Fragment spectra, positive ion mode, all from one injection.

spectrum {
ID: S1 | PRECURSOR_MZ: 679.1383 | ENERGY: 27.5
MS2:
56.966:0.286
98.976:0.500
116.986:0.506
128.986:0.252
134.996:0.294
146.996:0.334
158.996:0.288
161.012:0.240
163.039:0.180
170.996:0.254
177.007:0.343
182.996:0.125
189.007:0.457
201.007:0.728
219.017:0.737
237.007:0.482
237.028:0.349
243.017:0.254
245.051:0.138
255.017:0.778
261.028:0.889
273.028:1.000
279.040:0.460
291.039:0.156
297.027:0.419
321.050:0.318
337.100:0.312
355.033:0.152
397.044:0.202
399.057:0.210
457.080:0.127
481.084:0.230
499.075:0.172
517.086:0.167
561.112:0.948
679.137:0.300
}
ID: Mass differences fit C6H10O5 to 517.086, C6H12O6 to 499.075, C12H20O10 to 355.033.

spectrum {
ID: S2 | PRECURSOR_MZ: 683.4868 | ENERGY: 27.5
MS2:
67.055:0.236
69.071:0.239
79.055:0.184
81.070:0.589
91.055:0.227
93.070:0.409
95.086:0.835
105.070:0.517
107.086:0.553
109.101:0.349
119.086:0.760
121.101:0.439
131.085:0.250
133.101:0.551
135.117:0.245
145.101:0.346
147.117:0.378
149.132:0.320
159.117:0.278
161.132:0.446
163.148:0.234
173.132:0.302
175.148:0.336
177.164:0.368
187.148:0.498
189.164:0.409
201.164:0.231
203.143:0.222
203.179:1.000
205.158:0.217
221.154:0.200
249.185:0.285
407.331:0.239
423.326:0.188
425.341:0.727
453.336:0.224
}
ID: Candidate ion formulas, none certain: C42H67O7+, score 0.77. Top candidate: [M+H]+ of C42H66O7. Under C42H67O7+: fragments: 453.336 C30H45O3+, 425.341 C29H45O2+, 423.326 C29H43O2+, 407.331 C29H43O+, 249.185 C16H25O2+, 221.154 C14H21O2+, 205.158 C14H21O+, 203.179 C15H23+, 203.143 C14H19O+, 201.164 C15H21+, 189.164 C14H21+, 187.148 C14H19+, 177.164 C13H21+, 175.148 C13H19+, 173.132 C13H17+, 163.148 C12H19+, 161.132 C12H17+, 159.117 C12H15+, 149.132 C11H17+, 147.117 C11H15+, 145.101 C11H13+, 135.117 C10H15+, 133.101 C10H13+, 131.085 C10H11+, 121.101 C9H13+, 119.086 C9H11+, 109.101 C8H13+, 107.086 C8H11+, 105.070 C8H9+, 95.086 C7H11+, 93.070 C7H9+, 91.055 C7H7+, 81.070 C6H9+, 79.055 C6H7+, 69.071 C5H9+, 67.055 C5H7+.

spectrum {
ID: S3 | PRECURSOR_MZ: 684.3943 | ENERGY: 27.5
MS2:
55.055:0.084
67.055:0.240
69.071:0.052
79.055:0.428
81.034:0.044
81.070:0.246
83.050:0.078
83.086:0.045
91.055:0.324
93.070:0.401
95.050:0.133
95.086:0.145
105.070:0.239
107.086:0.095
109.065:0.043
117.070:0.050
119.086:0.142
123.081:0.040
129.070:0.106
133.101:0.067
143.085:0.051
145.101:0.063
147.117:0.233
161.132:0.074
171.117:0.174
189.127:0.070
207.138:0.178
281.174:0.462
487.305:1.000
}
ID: C35H58NO12+; most likely C35H54O12 as [M+NH4]+. No structure assigned. Estimated probability 0.76.
Peak formulas, by exact mass: 55.055 C4H7+; 67.055 C5H7+; 69.071 C5H9+; 79.055 C6H7+; 81.034 C5H5O+; 81.070 C6H9+; 83.050 C5H7O+; 83.086 C6H11+; 91.055 C7H7+; 93.070 C7H9+; 95.050 C6H7O+; 95.086 C7H11+; 105.070 C8H9+; 107.086 C8H11+; 109.065 C7H9O+; 117.070 C9H9+; 119.086 C9H11+; 123.081 C8H11O+; 129.070 C10H9+; 133.101 C10H13+; 143.085 C11H11+; 145.101 C11H13+; 147.117 C11H15+; 161.132 C12H17+; 171.117 C13H15+; 189.127 C13H17O+; 207.138 C13H19O2+; 281.174 C16H25O4+; 487.305 C29H43O6+

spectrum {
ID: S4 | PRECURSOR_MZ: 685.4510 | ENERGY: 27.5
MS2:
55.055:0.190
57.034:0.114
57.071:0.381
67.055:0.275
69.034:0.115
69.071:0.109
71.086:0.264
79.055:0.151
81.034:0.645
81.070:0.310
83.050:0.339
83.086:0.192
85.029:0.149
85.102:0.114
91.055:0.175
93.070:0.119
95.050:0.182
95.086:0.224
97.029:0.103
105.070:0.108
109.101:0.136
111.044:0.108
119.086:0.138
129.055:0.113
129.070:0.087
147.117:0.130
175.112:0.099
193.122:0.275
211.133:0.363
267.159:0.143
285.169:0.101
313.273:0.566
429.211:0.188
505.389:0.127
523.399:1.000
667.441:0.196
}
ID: Tentative composition C37H65O11+. Estimated probability 0.63.
Peak formulas, by exact mass: 55.055 C4H7+; 57.034 C3H5O+; 57.071 C4H9+; 67.055 C5H7+; 69.034 C4H5O+; 69.071 C5H9+; 71.086 C5H11+; 79.055 C6H7+; 81.034 C5H5O+; 81.070 C6H9+; 83.050 C5H7O+; 83.086 C6H11+; 85.029 C4H5O2+; 85.102 C6H13+; 91.055 C7H7+; 93.070 C7H9+; 95.050 C6H7O+; 95.086 C7H11+; 97.029 C5H5O2+; 105.070 C8H9+; 109.101 C8H13+; 111.044 C6H7O2+; 119.086 C9H11+; 129.055 C6H9O3+; 129.070 C10H9+; 147.117 C11H15+; 175.112 C12H15O+; 193.122 C12H17O2+; 211.133 C12H19O3+; 267.159 C15H23O4+; 285.169 C15H25O5+; 313.273 C19H37O3+; 429.211 C21H33O9+; 505.389 C31H53O5+; 523.399 C31H55O6+; 667.441 C37H63O10+ loss of H2O

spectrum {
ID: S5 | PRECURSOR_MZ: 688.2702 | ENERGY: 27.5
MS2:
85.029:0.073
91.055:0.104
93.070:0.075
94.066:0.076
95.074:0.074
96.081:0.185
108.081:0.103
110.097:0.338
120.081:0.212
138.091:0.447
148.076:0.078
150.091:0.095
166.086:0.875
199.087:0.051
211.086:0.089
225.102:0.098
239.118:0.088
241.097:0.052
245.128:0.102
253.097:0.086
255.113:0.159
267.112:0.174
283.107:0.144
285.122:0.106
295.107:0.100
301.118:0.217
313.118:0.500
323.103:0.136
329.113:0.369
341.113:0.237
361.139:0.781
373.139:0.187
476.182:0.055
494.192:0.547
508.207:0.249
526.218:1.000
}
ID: Candidate ion formulas, none certain: C33H42N3O13+, score 0.16. Mass differences fit C6H10O5 to 526.218, C6H12O6 to 508.207. Fragments with one fitting formula: 150.091 C9H12NO+, 138.091 C8H12NO+, 120.081 C8H10N+, 110.097 C7H12N+, 108.081 C7H10N+, 96.081 C6H10N+, 94.066 C6H8N+, 93.070 C7H9+, 91.055 C7H7+, 85.029 C4H5O2+.

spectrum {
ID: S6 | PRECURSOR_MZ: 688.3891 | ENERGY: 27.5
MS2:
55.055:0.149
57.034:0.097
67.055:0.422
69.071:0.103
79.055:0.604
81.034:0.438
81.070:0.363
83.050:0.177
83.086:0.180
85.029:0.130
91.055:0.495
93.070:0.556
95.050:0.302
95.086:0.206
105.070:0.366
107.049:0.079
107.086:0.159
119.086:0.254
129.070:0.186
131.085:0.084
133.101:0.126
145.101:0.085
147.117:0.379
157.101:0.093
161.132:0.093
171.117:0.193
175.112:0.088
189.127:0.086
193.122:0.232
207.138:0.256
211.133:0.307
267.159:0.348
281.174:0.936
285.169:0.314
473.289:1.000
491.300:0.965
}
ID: C34H58NO13+; most likely C34H54O13 as [M+NH4]+. No structure assigned. Estimated probability 0.88.
Peak formulas, by exact mass: 55.055 C4H7+; 57.034 C3H5O+; 67.055 C5H7+; 69.071 C5H9+; 79.055 C6H7+; 81.034 C5H5O+; 81.070 C6H9+; 83.050 C5H7O+; 83.086 C6H11+; 85.029 C4H5O2+; 91.055 C7H7+; 93.070 C7H9+; 95.050 C6H7O+; 95.086 C7H11+; 105.070 C8H9+; 107.049 C7H7O+; 107.086 C8H11+; 119.086 C9H11+; 129.070 C10H9+; 131.085 C10H11+; 133.101 C10H13+; 145.101 C11H13+; 147.117 C11H15+; 157.101 C12H13+; 161.132 C12H17+; 171.117 C13H15+; 175.112 C12H15O+; 189.127 C13H17O+; 193.122 C12H17O2+; 207.138 C13H19O2+; 211.133 C12H19O3+; 267.159 C15H23O4+; 281.174 C16H25O4+; 285.169 C15H25O5+; 491.300 C28H43O7+

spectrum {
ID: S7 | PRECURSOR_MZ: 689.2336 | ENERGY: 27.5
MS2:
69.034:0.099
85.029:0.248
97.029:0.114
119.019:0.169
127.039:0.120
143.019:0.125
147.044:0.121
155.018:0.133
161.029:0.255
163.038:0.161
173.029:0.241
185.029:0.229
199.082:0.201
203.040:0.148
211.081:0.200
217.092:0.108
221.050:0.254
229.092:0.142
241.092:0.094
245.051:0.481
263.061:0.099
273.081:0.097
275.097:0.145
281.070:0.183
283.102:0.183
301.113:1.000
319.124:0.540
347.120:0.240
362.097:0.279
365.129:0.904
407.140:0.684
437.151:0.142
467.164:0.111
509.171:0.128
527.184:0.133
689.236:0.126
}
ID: Mass differences fit C6H12O6 to 509.171, C12H20O10 to 365.129. Fragments with one fitting formula: 127.039 C6H7O3+, 97.029 C5H5O2+, 85.029 C4H5O2+.

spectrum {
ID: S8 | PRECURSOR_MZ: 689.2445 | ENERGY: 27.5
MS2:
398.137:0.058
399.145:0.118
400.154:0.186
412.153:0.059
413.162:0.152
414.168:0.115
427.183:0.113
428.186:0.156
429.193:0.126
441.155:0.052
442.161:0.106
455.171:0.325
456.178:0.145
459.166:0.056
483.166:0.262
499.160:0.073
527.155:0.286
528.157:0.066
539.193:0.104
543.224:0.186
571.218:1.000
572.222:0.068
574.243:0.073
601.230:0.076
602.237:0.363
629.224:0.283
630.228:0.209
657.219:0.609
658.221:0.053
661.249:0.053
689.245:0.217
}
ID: Candidate ion formulas, none certain: C35H37N4O11+, score 0.13. Mass differences fit CH4O to 657.219, C2H4O2 to 629.224.

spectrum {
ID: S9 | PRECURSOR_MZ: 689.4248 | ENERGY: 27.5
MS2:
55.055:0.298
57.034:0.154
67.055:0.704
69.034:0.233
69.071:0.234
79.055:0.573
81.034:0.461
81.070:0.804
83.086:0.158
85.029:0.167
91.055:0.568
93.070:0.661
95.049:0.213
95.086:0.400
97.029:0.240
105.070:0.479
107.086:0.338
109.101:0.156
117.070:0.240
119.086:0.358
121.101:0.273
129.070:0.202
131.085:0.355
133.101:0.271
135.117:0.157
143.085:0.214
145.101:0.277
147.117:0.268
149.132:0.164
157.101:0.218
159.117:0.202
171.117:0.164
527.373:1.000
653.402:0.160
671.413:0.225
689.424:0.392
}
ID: Mass differences fit C6H10O5 to 527.373. Fragments with one fitting formula: 171.117 C13H15+, 159.117 C12H15+, 157.101 C12H13+, 149.132 C11H17+, 147.117 C11H15+, 145.101 C11H13+, 143.085 C11H11+, 135.117 C10H15+, 133.101 C10H13+, 131.085 C10H11+, 129.070 C10H9+, 121.101 C9H13+, 119.086 C9H11+, 117.070 C9H9+, 109.101 C8H13+, 107.086 C8H11+, 105.070 C8H9+, 97.029 C5H5O2+, 95.086 C7H11+, 95.049 C6H7O+, 93.070 C7H9+, 91.055 C7H7+, 85.029 C4H5O2+, 83.086 C6H11+, 81.070 C6H9+, 81.034 C5H5O+, 79.055 C6H7+.

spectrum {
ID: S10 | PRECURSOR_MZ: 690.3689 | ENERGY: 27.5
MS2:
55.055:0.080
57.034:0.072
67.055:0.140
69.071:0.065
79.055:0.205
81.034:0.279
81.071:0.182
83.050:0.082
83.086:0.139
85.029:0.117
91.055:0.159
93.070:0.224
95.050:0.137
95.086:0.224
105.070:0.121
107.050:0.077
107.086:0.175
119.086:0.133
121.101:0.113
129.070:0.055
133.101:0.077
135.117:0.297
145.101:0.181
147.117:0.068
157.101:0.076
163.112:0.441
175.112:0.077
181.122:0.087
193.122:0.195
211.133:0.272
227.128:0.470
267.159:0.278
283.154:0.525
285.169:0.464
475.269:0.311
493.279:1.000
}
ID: Tentatively the lipid MGDG 24:5;O4 (C33H52O14, [M+NH4]+). Estimated probability 0.52.
Peak formulas, by exact mass: 55.055 C4H7+; 57.034 C3H5O+; 67.055 C5H7+; 69.071 C5H9+; 79.055 C6H7+; 81.034 C5H5O+; 81.071 C6H9+; 83.050 C5H7O+; 83.086 C6H11+; 85.029 C4H5O2+; 91.055 C7H7+; 93.070 C7H9+; 95.050 C6H7O+; 95.086 C7H11+; 105.070 C8H9+; 107.050 C7H7O+; 107.086 C8H11+; 119.086 C9H11+; 121.101 C9H13+; 129.070 C10H9+; 133.101 C10H13+; 135.117 C10H15+; 145.101 C11H13+; 147.117 C11H15+; 157.101 C12H13+; 163.112 C11H15O+; 175.112 C12H15O+; 181.122 C11H17O2+; 193.122 C12H17O2+; 211.133 C12H19O3+; 227.128 C12H19O4+; 267.159 C15H23O4+; 283.154 C15H23O5+; 285.169 C15H25O5+; 493.279 C27H41O8+

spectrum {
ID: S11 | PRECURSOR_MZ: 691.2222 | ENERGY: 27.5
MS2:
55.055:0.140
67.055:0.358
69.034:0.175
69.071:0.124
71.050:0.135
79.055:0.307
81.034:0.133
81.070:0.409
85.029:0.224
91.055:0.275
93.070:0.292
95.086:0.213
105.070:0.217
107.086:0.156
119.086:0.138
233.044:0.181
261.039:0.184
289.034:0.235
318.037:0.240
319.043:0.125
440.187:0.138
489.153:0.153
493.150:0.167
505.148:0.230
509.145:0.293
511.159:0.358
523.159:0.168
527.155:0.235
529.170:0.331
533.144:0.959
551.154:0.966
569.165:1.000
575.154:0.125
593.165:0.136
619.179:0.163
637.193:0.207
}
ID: Mass differences fit 3 H2O to 637.193, C6H10O5 to 529.170, C6H12O6 to 511.159. Fragments with one fitting formula: 119.086 C9H11+, 107.086 C8H11+, 105.070 C8H9+, 95.086 C7H11+, 93.070 C7H9+, 91.055 C7H7+, 85.029 C4H5O2+, 81.070 C6H9+.

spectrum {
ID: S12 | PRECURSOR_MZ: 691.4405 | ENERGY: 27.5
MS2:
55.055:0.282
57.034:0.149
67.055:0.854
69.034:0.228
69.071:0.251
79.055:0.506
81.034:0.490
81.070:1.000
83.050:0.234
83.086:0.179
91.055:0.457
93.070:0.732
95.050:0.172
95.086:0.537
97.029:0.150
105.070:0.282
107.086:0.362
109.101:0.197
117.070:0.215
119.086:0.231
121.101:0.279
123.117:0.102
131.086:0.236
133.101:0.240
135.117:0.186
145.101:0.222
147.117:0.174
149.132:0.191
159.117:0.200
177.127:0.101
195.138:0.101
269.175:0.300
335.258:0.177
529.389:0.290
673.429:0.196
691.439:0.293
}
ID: Tentative composition C39H63O10+. Estimated probability 0.56.
Peak formulas, by exact mass: 55.055 C4H7+; 57.034 C3H5O+; 67.055 C5H7+; 69.034 C4H5O+; 69.071 C5H9+; 79.055 C6H7+; 81.034 C5H5O+; 81.070 C6H9+; 83.050 C5H7O+; 83.086 C6H11+; 91.055 C7H7+; 93.070 C7H9+; 95.050 C6H7O+; 95.086 C7H11+; 97.029 C5H5O2+; 105.070 C8H9+; 107.086 C8H11+; 109.101 C8H13+; 117.070 C9H9+; 119.086 C9H11+; 121.101 C9H13+; 123.117 C9H15+; 131.086 C10H11+; 133.101 C10H13+; 135.117 C10H15+; 145.101 C11H13+; 147.117 C11H15+; 149.132 C11H17+; 159.117 C12H15+; 177.127 C12H17O+; 195.138 C12H19O2+; 269.175 C15H25O4+; 335.258 C21H35O3+; 529.389 C33H53O5+; 691.439 C39H63O10+ precursor

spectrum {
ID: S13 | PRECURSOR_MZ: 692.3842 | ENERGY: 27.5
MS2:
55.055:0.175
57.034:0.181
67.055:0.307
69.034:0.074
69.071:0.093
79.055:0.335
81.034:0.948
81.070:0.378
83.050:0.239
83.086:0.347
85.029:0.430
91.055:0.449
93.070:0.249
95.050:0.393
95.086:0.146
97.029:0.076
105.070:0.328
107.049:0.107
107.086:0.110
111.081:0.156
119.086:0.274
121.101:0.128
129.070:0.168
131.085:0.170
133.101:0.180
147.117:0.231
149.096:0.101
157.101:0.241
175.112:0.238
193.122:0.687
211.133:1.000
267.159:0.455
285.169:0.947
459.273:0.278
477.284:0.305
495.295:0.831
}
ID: Tentatively the lipid MGDG 24:4;O4 (C33H54O14, [M+NH4]+). Estimated probability 0.56.
Peak formulas, by exact mass: 55.055 C4H7+; 57.034 C3H5O+; 67.055 C5H7+; 69.034 C4H5O+; 69.071 C5H9+; 79.055 C6H7+; 81.034 C5H5O+; 81.070 C6H9+; 83.050 C5H7O+; 83.086 C6H11+; 85.029 C4H5O2+; 91.055 C7H7+; 93.070 C7H9+; 95.050 C6H7O+; 95.086 C7H11+; 97.029 C5H5O2+; 105.070 C8H9+; 107.049 C7H7O+; 107.086 C8H11+; 111.081 C7H11O+; 119.086 C9H11+; 121.101 C9H13+; 129.070 C10H9+; 131.085 C10H11+; 133.101 C10H13+; 147.117 C11H15+; 149.096 C10H13O+; 157.101 C12H13+; 175.112 C12H15O+; 193.122 C12H17O2+; 211.133 C12H19O3+; 267.159 C15H23O4+; 285.169 C15H25O5+; 495.295 C27H43O8+

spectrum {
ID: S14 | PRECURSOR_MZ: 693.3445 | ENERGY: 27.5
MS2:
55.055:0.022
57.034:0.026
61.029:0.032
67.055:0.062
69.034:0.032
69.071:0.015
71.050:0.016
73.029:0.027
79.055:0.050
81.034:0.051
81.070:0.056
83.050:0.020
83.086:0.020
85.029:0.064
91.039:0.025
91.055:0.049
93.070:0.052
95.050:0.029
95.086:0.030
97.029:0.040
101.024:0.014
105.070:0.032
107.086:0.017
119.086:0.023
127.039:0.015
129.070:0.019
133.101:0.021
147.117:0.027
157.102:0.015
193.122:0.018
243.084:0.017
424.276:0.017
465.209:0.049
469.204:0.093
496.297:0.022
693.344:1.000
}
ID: C34H54NaO13+; most likely C34H54O13 as [M+Na]+. No structure assigned. Estimated probability 0.81.
Peak formulas, by exact mass: 55.055 C4H7+; 57.034 C3H5O+; 61.029 C2H5O2+; 67.055 C5H7+; 69.034 C4H5O+; 69.071 C5H9+; 71.050 C4H7O+; 73.029 C3H5O2+; 79.055 C6H7+; 81.034 C5H5O+; 81.070 C6H9+; 83.050 C5H7O+; 83.086 C6H11+; 85.029 C4H5O2+; 91.039 C3H7O3+; 91.055 C7H7+; 93.070 C7H9+; 95.050 C6H7O+; 95.086 C7H11+; 97.029 C5H5O2+; 101.024 C4H5O3+; 105.070 C8H9+; 107.086 C8H11+; 119.086 C9H11+; 127.039 C6H7O3+; 129.070 C10H9+; 133.101 C10H13+; 147.117 C11H15+; 157.102 C12H13+; 193.122 C12H17O2+; 243.084 C9H16NaO6+; 465.209 C22H34NaO9+; 469.204 C21H34NaO10+; 693.344 C34H54NaO13+ precursor

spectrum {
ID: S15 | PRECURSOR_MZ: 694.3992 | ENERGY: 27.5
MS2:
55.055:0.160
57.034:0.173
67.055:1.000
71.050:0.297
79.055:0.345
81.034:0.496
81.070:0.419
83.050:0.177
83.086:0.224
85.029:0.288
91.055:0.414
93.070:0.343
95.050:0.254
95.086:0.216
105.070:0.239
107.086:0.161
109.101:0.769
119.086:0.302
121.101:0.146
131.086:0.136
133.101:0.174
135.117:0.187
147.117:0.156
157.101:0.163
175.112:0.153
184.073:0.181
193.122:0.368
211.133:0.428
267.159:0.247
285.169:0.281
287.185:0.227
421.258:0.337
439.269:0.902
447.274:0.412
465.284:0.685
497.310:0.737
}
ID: Tentatively the lipid MGDG 24:3;O4 (C33H56O14, [M+NH4]+). Estimated probability 0.56.
Peak formulas, by exact mass: 55.055 C4H7+; 57.034 C3H5O+; 67.055 C5H7+; 71.050 C4H7O+; 79.055 C6H7+; 81.034 C5H5O+; 81.070 C6H9+; 83.050 C5H7O+; 83.086 C6H11+; 85.029 C4H5O2+; 91.055 C7H7+; 93.070 C7H9+; 95.050 C6H7O+; 95.086 C7H11+; 105.070 C8H9+; 107.086 C8H11+; 109.101 C8H13+; 119.086 C9H11+; 121.101 C9H13+; 131.086 C10H11+; 133.101 C10H13+; 135.117 C10H15+; 147.117 C11H15+; 157.101 C12H13+; 175.112 C12H15O+; 184.073 C9H12O4+•; 193.122 C12H17O2+; 211.133 C12H19O3+; 267.159 C15H23O4+; 285.169 C15H25O5+; 287.185 C15H27O5+; 439.269 C24H39O7+; 497.310 C27H45O8+

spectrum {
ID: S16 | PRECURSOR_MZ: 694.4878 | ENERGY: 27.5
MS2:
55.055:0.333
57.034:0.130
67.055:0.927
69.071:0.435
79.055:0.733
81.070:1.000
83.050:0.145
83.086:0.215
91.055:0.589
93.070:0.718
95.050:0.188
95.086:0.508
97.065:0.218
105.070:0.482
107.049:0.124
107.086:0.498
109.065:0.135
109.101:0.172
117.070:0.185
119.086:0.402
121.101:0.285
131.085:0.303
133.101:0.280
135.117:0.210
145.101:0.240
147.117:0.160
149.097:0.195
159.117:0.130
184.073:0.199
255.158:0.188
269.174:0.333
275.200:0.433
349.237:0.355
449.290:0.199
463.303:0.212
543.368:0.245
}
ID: Fragments with one fitting formula: 159.117 C12H15+, 149.097 C10H13O+, 147.117 C11H15+, 145.101 C11H13+, 135.117 C10H15+, 133.101 C10H13+, 131.085 C10H11+, 121.101 C9H13+, 119.086 C9H11+, 117.070 C9H9+, 109.101 C8H13+, 109.065 C7H9O+, 107.086 C8H11+, 107.049 C7H7O+, 105.070 C8H9+, 97.065 C6H9O+, 95.086 C7H11+, 95.050 C6H7O+, 93.070 C7H9+, 91.055 C7H7+, 83.086 C6H11+, 83.050 C5H7O+, 81.070 C6H9+.
